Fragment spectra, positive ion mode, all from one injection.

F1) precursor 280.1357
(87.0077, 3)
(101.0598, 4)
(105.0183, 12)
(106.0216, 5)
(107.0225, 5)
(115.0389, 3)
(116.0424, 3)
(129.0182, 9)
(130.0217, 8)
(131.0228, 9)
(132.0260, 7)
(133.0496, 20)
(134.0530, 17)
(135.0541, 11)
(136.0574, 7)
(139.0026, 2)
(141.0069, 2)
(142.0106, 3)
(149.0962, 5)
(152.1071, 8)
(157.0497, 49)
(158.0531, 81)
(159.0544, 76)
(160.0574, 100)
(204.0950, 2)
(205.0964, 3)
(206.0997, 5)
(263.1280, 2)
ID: Small ions: 152.1071 C9H14NO+. Formula: undetermined. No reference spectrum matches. RT = 7.0 min

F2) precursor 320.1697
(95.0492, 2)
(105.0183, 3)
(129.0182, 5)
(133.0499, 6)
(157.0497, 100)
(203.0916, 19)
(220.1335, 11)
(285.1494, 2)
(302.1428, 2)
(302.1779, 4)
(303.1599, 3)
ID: Small ions: 157.0497 C7H9O4+, 133.0499 C5H9O4+. Formula: undetermined. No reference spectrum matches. RT = 7.0 min

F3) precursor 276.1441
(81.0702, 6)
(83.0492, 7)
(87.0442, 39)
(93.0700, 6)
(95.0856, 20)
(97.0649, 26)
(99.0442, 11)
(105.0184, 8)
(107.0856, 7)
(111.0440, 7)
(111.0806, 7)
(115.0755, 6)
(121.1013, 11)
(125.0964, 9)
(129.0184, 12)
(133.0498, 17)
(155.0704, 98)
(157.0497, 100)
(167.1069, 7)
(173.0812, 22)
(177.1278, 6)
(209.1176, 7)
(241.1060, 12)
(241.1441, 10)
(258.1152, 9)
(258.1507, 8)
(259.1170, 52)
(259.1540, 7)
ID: Likely formula C12H18O6 ([M+NH4]+, ion C12H22NO6+). RT = 7.0 min.
Candidates for C12H18O6 [M+NH4]+, with the chance of each: 4,8,12-trimethyl-1,5,9-trioxacyclododecane-2,6,10-trione, CC1CC(=O)OC(C)CC(=O)OC(C)CC(=O)O1 9%; 3,8,12-trimethyl-1,5,9-trioxacyclododecane-2,6,10-trione, CC1CC(=O)OCC(C)C(=O)OC(C)CC(=O)O1 6%; other 85%
Annotated peaks: 81.0702 C6H9+; 83.0492 C5H7O+; 87.0442 C4H7O2+; 93.0700 C7H9+; 95.0856 C7H11+; 97.0649 C6H9O+; 99.0442 C5H7O2+; 105.0184 C3H5O4+; 107.0856 C8H11+; 111.0440 C6H7O2+; 111.0806 C7H11O+; 115.0755 C6H11O2+; 121.1013 C9H13+; 125.0964 C8H13O+; 129.0184 C5H5O4+; 133.0498 C5H9O4+; 155.0704 C8H11O3+; 157.0497 C7H9O4+; 167.1069 C10H15O2+; 173.0812 C8H13O4+; 259.1170 C12H19O6+

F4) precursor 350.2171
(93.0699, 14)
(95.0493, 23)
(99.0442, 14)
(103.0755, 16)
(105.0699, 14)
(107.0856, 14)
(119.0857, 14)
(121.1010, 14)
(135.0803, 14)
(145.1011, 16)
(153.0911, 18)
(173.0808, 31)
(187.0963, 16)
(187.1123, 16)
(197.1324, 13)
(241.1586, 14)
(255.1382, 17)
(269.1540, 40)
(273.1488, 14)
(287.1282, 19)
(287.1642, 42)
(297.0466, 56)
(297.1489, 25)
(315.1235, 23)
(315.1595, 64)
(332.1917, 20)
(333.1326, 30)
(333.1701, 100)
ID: Best ion formula, uncertain: C16H32NO7+. This scan alone may not settle the call. Much of the strong signal is not assigned to this ion. RT = 7.0 min

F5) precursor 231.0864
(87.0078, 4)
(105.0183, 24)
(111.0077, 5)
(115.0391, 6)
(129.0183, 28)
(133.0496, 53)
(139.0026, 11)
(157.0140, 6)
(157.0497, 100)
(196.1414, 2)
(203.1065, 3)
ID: Likely formula C10H14O6 ([M+H]+, ion C10H15O6+). RT = 7.1 min.
Candidates, with the chance of each: 5-ethoxy-3-ethoxycarbonyl-3-hydroxy-5-oxopentanoic acid, CCOC(=O)CC(O)(CC(=O)O)C(=O)OCC as [M+H-H2O]+ 7%; CCOC(=O)CC(=O)CC(=O)C(=O)OCC as [M+H]+ (in silico) 6%; CCOC(=O)CC(O)(CC(=O)OCC)C(=O)O as [M+H-H2O]+ 5%; other 82%
Annotated peaks: 87.0078 C3H3O3+; 105.0183 C3H5O4+; 111.0077 C5H3O3+; 115.0391 C5H7O3+; 129.0183 C5H5O4+; 133.0496 C5H9O4+; 157.0140 C6H5O5+; 157.0497 C7H9O4+

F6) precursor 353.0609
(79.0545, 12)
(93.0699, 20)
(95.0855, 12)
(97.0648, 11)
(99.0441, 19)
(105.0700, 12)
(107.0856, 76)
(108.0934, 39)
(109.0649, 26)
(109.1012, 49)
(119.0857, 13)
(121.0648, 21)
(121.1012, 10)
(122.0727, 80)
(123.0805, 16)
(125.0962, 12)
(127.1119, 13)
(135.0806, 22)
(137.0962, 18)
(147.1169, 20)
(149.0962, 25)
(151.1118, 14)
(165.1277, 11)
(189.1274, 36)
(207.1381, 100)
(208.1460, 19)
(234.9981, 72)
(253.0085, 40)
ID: Small ions: 151.1118 C10H15O+, 149.0962 C10H13O+, 147.1169 C11H15+, 137.0962 C9H13O+, 135.0806 C9H11O+, 127.1119 C8H15O+, 125.0962 C8H13O+, 123.0805 C8H11O+, 121.1012 C9H13+, 121.0648 C8H9O+, 119.0857 C9H11+, 109.1012 C8H13+, 109.0649 C7H9O+, 107.0856 C8H11+, 105.0700 C8H9+, 99.0441 C5H7O2+, 97.0648 C6H9O+, 95.0855 C7H11+, 93.0699 C7H9+, 79.0545 C6H7+. Formula: undetermined. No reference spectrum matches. RT = 7.1 min

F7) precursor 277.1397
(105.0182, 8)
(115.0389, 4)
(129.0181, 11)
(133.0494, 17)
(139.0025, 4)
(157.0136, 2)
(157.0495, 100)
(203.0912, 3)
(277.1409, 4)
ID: Small ions: 157.0495 C7H9O4+, 133.0494 C5H9O4+, 129.0181 C5H5O4+, 105.0182 C3H5O4+. Formula: undetermined. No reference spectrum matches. RT = 7.1 min

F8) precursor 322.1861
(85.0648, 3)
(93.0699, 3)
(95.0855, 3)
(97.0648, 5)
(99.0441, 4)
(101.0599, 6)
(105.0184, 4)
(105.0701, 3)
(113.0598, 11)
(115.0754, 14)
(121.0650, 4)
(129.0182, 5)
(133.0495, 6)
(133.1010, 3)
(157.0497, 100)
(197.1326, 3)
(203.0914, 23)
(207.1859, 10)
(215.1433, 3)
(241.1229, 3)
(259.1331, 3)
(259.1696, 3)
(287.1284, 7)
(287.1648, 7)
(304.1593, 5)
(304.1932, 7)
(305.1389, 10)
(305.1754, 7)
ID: Likely formula C14H24O7 ([M+NH4]+, ion C14H28NO7+). RT = 7.1 min.
Annotated peaks: 97.0648 C6H9O+; 101.0599 C5H9O2+; 113.0598 C6H9O2+; 115.0754 C6H11O2+; 121.0650 C8H9O+; 129.0182 C5H5O4+; 133.0495 C5H9O4+; 157.0497 C7H9O4+; 203.0914 C9H15O5+

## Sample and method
Source given for the study: environmental samples
Instrument: Q Exactive
Study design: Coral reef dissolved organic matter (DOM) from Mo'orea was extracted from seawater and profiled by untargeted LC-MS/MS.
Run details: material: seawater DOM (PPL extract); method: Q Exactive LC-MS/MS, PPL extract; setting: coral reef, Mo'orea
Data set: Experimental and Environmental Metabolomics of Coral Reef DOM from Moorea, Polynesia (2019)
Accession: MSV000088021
